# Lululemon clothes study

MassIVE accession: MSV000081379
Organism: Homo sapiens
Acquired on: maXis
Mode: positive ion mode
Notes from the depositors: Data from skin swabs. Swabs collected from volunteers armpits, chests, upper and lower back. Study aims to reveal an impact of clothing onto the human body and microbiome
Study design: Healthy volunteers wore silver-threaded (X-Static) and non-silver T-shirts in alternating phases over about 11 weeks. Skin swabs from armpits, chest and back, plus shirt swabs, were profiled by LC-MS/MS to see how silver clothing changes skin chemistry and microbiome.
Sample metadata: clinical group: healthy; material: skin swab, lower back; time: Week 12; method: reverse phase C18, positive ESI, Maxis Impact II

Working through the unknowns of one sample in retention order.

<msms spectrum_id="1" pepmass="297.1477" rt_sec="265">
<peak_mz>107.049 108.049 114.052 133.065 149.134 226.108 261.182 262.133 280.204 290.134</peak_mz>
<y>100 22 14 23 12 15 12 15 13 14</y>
<ion>"C7H7O+ (C12H14O2 lost)" "" "" "C9H9O+ (C10H12O2 lost)" "C11H17+ (C8H4O3 lost)" "" "" "" "" ""</ion>
</msms>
Tentative composition C19H21O3+.

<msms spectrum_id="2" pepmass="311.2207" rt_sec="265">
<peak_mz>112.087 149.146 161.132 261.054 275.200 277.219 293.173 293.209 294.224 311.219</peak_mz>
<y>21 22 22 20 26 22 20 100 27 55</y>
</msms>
Tentative composition C18H31O4+. Some main peaks are unassigned, so the spectrum may be mixed.

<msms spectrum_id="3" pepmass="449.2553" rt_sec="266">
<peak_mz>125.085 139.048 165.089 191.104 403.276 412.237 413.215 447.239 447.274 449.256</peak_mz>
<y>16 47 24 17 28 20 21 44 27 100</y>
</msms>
Tentative composition C25H37O7+. This scan alone may not settle the call.
